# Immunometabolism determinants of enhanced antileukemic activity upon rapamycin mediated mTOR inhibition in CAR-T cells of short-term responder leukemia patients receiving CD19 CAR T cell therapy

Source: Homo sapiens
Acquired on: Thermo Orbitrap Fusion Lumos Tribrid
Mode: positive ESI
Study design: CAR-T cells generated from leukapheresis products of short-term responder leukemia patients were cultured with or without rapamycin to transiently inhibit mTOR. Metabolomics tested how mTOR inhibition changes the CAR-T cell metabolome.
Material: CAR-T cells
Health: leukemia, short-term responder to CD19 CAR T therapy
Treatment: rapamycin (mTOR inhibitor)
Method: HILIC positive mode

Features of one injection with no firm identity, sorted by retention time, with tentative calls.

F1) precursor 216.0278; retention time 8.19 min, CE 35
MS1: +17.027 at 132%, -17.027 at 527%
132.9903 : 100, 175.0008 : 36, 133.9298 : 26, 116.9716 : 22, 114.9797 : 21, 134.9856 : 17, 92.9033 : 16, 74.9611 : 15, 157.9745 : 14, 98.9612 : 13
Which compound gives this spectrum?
Reads as inorganic or metal-containing ion.

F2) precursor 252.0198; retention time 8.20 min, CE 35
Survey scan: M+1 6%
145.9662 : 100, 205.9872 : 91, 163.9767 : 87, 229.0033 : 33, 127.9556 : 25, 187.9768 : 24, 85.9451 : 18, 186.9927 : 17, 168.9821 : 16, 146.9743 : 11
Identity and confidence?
Reads as inorganic or metal-containing ion.

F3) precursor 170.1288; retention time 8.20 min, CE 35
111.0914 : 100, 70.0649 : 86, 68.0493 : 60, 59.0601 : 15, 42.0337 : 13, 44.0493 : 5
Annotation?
C8H16N3O+; most likely C8H15N3O as [M+H]+. No structure assigned.
Assigned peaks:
- 42.0337: C2H4N+ (loss of C6H12N2O)
- 44.0493: C2H6N+ (loss of C6H10N2O)
- 59.0601: C2H7N2+ (loss of C6H9NO)
- 68.0493: C4H6N+ (loss of C4H10N2O)
- 70.0649: C4H8N+ (loss of C4H8N2O)
- 111.0914: C6H11N2+ (loss of C2H5NO)

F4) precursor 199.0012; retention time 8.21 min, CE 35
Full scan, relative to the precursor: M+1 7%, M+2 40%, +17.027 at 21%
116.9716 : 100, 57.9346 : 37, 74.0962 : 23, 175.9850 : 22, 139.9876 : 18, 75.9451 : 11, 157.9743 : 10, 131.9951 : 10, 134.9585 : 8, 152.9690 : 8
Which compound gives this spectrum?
Reads as inorganic or metal-containing ion.

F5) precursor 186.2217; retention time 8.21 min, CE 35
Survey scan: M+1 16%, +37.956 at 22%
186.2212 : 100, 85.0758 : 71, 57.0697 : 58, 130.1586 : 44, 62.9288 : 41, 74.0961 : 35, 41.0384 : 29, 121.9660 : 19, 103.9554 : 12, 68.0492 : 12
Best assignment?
Ion formula C12H28N+; adduct and structure open. Likely class: Organonitrogen compounds.
Assigned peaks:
- 41.0384: C3H5+ (loss of C9H23N)
- 57.0697: C4H9+ (loss of C8H19N)
- 74.0961: C4H12N+ (loss of C8H16)
- 130.1586: C8H20N+ (loss of C4H8)
- 186.2212: C12H28N+ (precursor)

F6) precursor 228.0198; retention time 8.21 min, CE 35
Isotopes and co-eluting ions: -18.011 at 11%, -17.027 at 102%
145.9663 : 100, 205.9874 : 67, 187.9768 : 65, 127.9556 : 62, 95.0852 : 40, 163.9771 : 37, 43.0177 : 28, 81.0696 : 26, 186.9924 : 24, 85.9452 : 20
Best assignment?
Formula: undetermined. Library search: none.

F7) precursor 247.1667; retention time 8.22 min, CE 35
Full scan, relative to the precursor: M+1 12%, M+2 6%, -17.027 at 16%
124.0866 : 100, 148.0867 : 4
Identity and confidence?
Tentative composition C12H19N6+.
Assigned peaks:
- 124.0866: C6H10N3+ (loss of C6H9N3)
- 148.0867: C8H10N3+ (loss of C4H9N3)

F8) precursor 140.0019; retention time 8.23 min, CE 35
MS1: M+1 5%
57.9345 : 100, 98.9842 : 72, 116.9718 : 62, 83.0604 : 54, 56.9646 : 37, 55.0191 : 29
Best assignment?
Reads as inorganic or metal-containing ion.

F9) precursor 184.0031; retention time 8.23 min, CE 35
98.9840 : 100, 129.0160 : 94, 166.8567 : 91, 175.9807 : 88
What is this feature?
Reads as inorganic or metal-containing ion.

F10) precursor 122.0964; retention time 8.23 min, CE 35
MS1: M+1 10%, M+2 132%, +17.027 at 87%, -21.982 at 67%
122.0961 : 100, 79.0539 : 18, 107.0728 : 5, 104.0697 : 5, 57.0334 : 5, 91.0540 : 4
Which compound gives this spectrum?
C8H12N+; most likely C8H11N as [M+H]+. No structure assigned.
Assigned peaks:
- 79.0539: C6H7+ (loss of C2H5N)
- 91.0540: C7H7+ (loss of CH5N)
- 107.0728: C7H9N+•
- 122.0961: C8H12N+ (precursor)
Possible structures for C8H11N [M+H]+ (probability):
- 2,4,6-Trimethylpyridine, Cc1cc(C)nc(C)c1, p=0.35
- 2,6-Xylidine, Cc1cccc(C)c1N, p=0.10
- not listed, p=0.55

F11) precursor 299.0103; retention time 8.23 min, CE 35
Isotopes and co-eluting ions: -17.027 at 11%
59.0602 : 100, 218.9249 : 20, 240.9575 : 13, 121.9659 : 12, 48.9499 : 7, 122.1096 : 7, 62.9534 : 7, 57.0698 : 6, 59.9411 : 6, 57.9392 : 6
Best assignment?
Low-mass fragments fit 59.0602 C2H7N2+, 57.0698 C4H9+. Formula candidates: C7H12N2O7PS+, score 0.08. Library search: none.

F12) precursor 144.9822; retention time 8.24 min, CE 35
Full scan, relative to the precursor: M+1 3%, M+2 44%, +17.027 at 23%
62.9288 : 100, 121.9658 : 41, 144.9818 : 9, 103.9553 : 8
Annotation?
Reads as inorganic or metal-containing ion.

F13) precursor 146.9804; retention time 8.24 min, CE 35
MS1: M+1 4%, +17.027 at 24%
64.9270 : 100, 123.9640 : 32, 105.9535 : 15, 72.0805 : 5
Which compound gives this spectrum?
Reads as inorganic or metal-containing ion.

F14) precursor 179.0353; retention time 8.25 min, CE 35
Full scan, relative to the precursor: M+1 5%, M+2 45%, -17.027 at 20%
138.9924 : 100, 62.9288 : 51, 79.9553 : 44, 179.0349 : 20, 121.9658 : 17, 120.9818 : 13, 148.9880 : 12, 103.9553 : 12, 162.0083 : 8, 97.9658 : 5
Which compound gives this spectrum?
Reads as inorganic or metal-containing ion. A better scan would help confirm this.

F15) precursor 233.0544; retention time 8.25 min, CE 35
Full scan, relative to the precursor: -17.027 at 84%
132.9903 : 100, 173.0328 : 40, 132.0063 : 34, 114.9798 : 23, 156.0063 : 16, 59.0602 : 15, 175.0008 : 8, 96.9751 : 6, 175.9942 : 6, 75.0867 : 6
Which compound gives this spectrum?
Neutral losses: C2H4O2 to 173.0328. Low-mass fragments fit 59.0602 C2H7N2+. Formula: undetermined. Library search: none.

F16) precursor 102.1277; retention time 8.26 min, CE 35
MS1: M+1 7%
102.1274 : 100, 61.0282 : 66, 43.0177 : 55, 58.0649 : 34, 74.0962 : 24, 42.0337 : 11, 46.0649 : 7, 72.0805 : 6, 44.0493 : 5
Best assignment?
Ion formula C6H16N+; adduct and structure open.

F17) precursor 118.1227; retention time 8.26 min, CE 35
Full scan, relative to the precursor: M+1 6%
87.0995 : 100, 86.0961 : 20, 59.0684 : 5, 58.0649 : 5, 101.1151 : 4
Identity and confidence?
Tentative composition C6H16NO+. Much of the strong signal is not assigned to this ion.

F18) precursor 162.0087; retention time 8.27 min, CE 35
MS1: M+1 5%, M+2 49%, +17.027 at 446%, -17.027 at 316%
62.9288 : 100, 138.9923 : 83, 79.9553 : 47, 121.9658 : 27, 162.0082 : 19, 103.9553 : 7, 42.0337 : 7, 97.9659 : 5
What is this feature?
Reads as inorganic or metal-containing ion.

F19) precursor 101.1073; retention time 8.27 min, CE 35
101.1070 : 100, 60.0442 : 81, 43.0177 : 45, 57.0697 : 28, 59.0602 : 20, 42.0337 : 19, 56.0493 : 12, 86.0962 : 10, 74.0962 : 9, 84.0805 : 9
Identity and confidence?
C5H13N2+; most likely C5H12N2 as [M+H]+. No structure assigned.

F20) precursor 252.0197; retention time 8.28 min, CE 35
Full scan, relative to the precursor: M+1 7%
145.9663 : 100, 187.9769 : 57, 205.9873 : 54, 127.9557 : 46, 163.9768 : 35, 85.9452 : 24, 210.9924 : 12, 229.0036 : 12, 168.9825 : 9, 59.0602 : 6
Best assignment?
Reads as inorganic or metal-containing ion.

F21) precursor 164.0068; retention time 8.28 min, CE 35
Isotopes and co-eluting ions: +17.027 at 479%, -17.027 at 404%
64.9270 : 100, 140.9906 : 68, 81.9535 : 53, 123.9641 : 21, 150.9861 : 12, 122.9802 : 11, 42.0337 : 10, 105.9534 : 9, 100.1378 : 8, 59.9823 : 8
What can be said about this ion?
Reads as inorganic or metal-containing ion.

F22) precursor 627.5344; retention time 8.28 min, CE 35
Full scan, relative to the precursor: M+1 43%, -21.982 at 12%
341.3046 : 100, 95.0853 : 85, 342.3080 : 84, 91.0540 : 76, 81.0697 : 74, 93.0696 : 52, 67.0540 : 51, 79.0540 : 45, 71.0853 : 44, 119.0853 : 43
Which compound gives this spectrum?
Tentative composition C41H71O4+.
Assigned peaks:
- 67.0540: C5H7+
- 71.0853: C5H11+
- 79.0540: C6H7+
- 81.0697: C6H9+
- 91.0540: C7H7+
- 93.0696: C7H9+
- 95.0853: C7H11+
- 119.0853: C9H11+
- 341.3046: C21H41O3+

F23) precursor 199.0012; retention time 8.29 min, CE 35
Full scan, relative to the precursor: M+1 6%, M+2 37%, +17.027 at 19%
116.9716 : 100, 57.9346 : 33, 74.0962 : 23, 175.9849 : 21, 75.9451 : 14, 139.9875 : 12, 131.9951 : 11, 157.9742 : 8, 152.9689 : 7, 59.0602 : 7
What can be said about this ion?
Reads as inorganic or metal-containing ion.

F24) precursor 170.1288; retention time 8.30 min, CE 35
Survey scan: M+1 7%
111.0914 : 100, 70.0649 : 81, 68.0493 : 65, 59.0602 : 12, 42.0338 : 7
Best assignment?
C8H16N3O+; most likely C8H15N3O as [M+H]+. No structure assigned.
Assigned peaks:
- 42.0338: C2H4N+ (loss of C6H12N2O)
- 59.0602: C2H7N2+ (loss of C6H9NO)
- 68.0493: C4H6N+ (loss of C4H10N2O)
- 70.0649: C4H8N+ (loss of C4H8N2O)
- 111.0914: C6H11N2+ (loss of C2H5NO)

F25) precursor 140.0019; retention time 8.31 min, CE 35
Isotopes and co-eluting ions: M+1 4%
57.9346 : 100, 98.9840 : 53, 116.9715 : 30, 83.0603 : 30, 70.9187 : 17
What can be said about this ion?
Reads as inorganic or metal-containing ion.

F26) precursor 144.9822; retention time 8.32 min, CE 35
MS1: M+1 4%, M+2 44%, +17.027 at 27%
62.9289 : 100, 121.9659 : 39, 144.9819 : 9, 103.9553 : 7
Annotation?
Reads as inorganic or metal-containing ion.

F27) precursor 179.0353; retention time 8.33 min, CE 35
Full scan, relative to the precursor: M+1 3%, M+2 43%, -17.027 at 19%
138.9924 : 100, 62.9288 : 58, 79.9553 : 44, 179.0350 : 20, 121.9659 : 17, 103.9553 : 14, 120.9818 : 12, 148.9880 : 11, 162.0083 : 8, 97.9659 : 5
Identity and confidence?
Reads as inorganic or metal-containing ion. A better scan would help confirm this.

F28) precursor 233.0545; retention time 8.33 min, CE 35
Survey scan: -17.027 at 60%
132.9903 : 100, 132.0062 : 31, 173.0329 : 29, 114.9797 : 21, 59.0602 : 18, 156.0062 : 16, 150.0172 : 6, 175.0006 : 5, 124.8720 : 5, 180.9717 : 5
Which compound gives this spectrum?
Neutral losses: C2H4O2 to 173.0329. Low-mass fragments fit 59.0602 C2H7N2+. Formula: undetermined. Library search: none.

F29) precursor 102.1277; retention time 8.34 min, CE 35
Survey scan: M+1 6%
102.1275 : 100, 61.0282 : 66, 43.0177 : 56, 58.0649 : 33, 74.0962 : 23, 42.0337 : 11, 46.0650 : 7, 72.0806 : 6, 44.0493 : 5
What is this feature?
Ion formula C6H16N+; adduct and structure open.

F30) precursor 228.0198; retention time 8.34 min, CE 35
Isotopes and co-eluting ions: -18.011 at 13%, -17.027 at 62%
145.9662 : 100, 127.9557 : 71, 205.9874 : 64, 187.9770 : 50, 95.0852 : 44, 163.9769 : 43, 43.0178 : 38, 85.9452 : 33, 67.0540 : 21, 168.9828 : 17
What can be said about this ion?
Formula: undetermined. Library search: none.

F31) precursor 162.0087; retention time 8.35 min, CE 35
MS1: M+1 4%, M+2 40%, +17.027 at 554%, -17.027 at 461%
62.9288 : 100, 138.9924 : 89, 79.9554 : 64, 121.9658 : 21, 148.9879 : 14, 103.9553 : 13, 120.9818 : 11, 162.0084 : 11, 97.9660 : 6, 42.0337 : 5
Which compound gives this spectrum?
Reads as inorganic or metal-containing ion.

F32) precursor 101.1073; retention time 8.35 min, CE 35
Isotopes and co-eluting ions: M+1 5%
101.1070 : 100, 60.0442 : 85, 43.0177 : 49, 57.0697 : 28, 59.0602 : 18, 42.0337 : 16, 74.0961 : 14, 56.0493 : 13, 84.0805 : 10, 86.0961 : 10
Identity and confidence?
C5H13N2+; most likely C5H12N2 as [M+H]+. No structure assigned.

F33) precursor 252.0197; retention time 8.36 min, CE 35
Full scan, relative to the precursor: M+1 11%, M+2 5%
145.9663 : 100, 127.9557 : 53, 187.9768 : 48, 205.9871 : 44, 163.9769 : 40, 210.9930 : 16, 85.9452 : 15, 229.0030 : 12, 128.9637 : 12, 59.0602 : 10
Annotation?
Reads as inorganic or metal-containing ion.

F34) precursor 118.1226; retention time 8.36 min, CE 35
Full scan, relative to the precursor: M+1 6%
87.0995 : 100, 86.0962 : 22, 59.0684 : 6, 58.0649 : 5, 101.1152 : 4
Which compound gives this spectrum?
Tentative composition C6H16NO+. Much of the strong signal is not assigned to this ion.
